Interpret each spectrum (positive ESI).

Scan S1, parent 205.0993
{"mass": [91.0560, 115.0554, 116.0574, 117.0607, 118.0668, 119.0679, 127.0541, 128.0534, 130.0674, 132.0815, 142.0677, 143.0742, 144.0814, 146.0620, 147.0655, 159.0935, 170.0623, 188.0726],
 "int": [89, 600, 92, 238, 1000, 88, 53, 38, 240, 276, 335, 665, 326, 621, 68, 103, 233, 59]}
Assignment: C11H13N2O2+; most likely C11H12N2O2 as [M+H]+. No structure assigned. Estimated probability 0.86. Elutes at 1.2 min.
Fragment ions: 91.0560 C7H7+; 115.0554 C9H7+ loss of C2H6N2O2; 118.0668 C8H8N+ loss of C3H5NO2; 127.0541 C10H7+ loss of CH6N2O2; 130.0674 C9H8N+ loss of C2H5NO2; 132.0815 C9H10N+ loss of C2H3NO2; 142.0677 C10H8N+ loss of CH5NO2; 144.0814 C10H10N+ loss of CH3NO2; 146.0620 C9H8NO+ loss of C2H5NO; 159.0935 C10H11N2+ loss of CH2O2; 170.0623 C11H8NO+ loss of H2O + NH3; 188.0726 C11H10NO2+ loss of NH3
Structure candidates for C11H12N2O2 [M+H]+, most likely first: Tryptophan, NC(Cc1c[nH]c2ccccc12)C(=O)O (16%); not listed (84%)

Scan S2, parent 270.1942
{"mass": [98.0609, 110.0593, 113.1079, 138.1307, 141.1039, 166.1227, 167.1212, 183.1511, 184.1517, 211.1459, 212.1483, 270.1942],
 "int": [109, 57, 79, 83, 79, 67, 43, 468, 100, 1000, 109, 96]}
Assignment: C12H24N5O2+; most likely C12H23N5O2 as [M+H]+. No structure assigned. A better scan would help confirm this. Estimated probability 0.73. Elutes at 1.7 min.
Fragment ions: 98.0609 C5H8NO+; 113.1079 C6H13N2+; 141.1039 C7H13N2O+; 166.1227 C10H16NO+; 183.1511 C10H19N2O+ loss of C2H5N3O; 211.1459 C11H19N2O2+ loss of CH5N3; 270.1942 C12H24N5O2+ (precursor)
Structure candidates for C12H23N5O2 [M+H]+, most likely first: cyclo(L-Leu-Arg), CC(C)CC1NC(=O)C(CCCNC(=N)N)NC1=O (33%); CCC(C)C1NC(=O)C(CCCNC(=N)N)NC1=O (in silico) (6%); not listed (61%)

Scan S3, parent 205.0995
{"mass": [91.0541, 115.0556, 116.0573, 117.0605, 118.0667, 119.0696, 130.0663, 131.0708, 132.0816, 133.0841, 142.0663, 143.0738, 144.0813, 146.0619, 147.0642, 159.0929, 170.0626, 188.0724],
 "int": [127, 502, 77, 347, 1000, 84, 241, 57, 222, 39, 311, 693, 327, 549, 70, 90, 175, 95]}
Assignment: C11H13N2O2+; most likely C11H12N2O2 as [M+H]+. No structure assigned. Estimated probability 0.86. Elutes at 1.7 min.
Fragment ions: 91.0541 C7H7+; 115.0556 C9H7+ loss of C2H6N2O2; 118.0667 C8H8N+ loss of C3H5NO2; 130.0663 C9H8N+ loss of C2H5NO2; 132.0816 C9H10N+ loss of C2H3NO2; 142.0663 C10H8N+ loss of CH5NO2; 144.0813 C10H10N+ loss of CH3NO2; 146.0619 C9H8NO+ loss of C2H5NO; 159.0929 C10H11N2+ loss of CH2O2; 170.0626 C11H8NO+ loss of H2O + NH3; 188.0724 C11H10NO2+ loss of NH3
Structure candidates for C11H12N2O2 [M+H]+, most likely first: Tryptophan, NC(Cc1c[nH]c2ccccc12)C(=O)O (16%); not listed (84%)

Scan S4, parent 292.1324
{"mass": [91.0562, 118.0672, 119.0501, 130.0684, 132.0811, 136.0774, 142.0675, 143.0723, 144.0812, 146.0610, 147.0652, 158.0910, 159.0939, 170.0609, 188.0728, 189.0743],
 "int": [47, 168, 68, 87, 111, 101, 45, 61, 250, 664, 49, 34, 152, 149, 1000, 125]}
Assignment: Tentative composition C14H18N3O4+. A better scan would help confirm this. Estimated probability 0.68. Elutes at 2.2 min.
Fragment ions: 91.0562 C7H7+; 118.0672 C8H8N+; 119.0501 C8H7O+; 132.0811 C9H10N+; 136.0774 C8H10NO+; 142.0675 C10H8N+; 143.0723 C7H11O3+; 144.0812 C10H10N+; 146.0610 C9H8NO+; 159.0939 C10H11N2+; 170.0609 C11H8NO+; 188.0728 C11H10NO2+
Structure candidates for C14H17N3O4 [M+H]+, most likely first: NC(CO)C(=O)NC(Cc1c[nH]c2ccccc12)C(=O)O (15%); not listed (85%)

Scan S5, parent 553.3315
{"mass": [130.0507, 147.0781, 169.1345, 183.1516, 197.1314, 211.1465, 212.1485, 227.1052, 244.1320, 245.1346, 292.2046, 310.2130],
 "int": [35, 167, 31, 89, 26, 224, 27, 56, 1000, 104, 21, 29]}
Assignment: Tentatively CC(C)CC(N)C(=O)N1CCCC1C(=O)NC(C(=O)N1CCCC1C(=O)NC(CCC(N)=O)C(=O)O)C(C)C or a related isomer (C26H44N6O7, [M+H]+). Estimated probability 0.54. Elutes at 2.6 min.
Fragment ions: 147.0781 C5H11N2O3+; 183.1516 C10H19N2O+; 211.1465 C11H19N2O2+
Structure candidates for C26H44N6O7 [M+H]+, most likely first: CC(C)CC(N)C(=O)N1CCCC1C(=O)NC(C(=O)N1CCCC1C(=O)NC(CCC(N)=O)C(=O)O)C(C)C (54%); CCC(C)C(N)C(=O)N1CCCC1C(=O)NC(C(=O)N1CCCC1C(=O)NC(CCC(N)=O)C(=O)O)C(C)C (in silico) (7%); not listed (39%)

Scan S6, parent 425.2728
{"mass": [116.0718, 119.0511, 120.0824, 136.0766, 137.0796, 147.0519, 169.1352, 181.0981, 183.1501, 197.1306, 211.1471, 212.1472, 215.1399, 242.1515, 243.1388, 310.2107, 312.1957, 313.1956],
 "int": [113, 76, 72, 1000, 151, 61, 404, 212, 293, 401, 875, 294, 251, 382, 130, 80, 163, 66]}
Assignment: C21H37N4O5+; most likely C21H36N4O5 as [M+H]+. No structure assigned. A better scan would help confirm this. Estimated probability 0.76. Elutes at 2.8 min.
Fragment ions: 116.0718 C5H10NO2+; 119.0511 C8H7O+; 120.0824 C8H10N+; 136.0766 C8H10NO+; 169.1352 C9H17N2O+; 181.0981 C9H13N2O2+; 183.1501 C10H19N2O+; 197.1306 C10H17N2O2+; 215.1399 C10H19N2O3+; 242.1515 C11H20N3O3+; 310.2107 C16H28N3O3+; 313.1956 C19H25N2O2+
Structure candidates for C21H36N4O5 [M+H]+, most likely first: CC(C)CC(N)C(=O)N1CCCC1C(=O)NC(C(=O)N1CCCC1C(=O)O)C(C)C (in silico) (10%); CCC(C)C(N)C(=O)N1CCCC1C(=O)NC(C(=O)N1CCCC1C(=O)O)C(C)C (in silico) (3%); not listed (87%)

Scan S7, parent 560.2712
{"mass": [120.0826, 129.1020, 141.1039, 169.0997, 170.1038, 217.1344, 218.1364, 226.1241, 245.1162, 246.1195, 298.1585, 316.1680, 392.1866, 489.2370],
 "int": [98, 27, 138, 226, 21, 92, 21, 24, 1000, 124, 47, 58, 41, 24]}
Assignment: Likely CC(N)C(=O)N1CCCC1C(=O)NC(Cc1ccccc1)C(=O)N1CCCC1C(=O)NC(CCC(=O)O)C(=O)O or a close isomer (C27H37N5O8, [M+H]+). Estimated probability 0.76. Elutes at 2.8 min.
Fragment ions: 120.0826 C8H10N+; 141.1039 C7H13N2O+; 169.0997 C8H13N2O2+; 217.1344 C13H17N2O+
Structure candidates for C27H37N5O8 [M+H]+, most likely first: CC(N)C(=O)N1CCCC1C(=O)NC(Cc1ccccc1)C(=O)N1CCCC1C(=O)NC(CCC(=O)O)C(=O)O (76%); not listed (24%)

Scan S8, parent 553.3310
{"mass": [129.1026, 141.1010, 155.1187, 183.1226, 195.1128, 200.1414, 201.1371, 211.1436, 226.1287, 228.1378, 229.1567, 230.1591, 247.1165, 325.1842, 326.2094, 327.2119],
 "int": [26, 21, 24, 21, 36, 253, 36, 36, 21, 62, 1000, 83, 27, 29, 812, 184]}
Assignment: Tentatively CCC(C)C(NC(=O)C(N)CC(N)=O)C(=O)N1CCCC1C(=O)N1CCCC1C(=O)NC(CC(C)C)C(=O)O or a related isomer (C26H44N6O7, [M+H]+). Estimated probability 0.51. Elutes at 3.3 min.
Fragment ions: 200.1414 C9H18N3O2+; 229.1567 C11H21N2O3+
Structure candidates for C26H44N6O7 [M+H]+, most likely first: CCC(C)C(NC(=O)C(N)CC(N)=O)C(=O)N1CCCC1C(=O)N1CCCC1C(=O)NC(CC(C)C)C(=O)O (8%); CC(C)CC(NC(=O)C1CCCN1C(=O)C1CCCN1C(=O)C(NC(=O)C(N)CCC(N)=O)C(C)C)C(=O)O (in silico) (7%); CCC(C)C(NC(=O)C1CCCN1C(=O)C1CCCN1C(=O)C(NC(=O)C(N)CC(N)=O)C(C)CC)C(=O)O (in silico) (4%); not listed (81%)

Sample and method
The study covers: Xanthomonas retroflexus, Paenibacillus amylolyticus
MS platform: microTOF LC
Preparation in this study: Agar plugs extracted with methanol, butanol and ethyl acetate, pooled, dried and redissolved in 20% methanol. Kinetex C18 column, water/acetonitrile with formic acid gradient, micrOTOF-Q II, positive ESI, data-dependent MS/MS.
Sample: time: 24 h; extract: pooled methanol, butanol and ethyl acetate; medium: 50% tryptic soy agar
Study: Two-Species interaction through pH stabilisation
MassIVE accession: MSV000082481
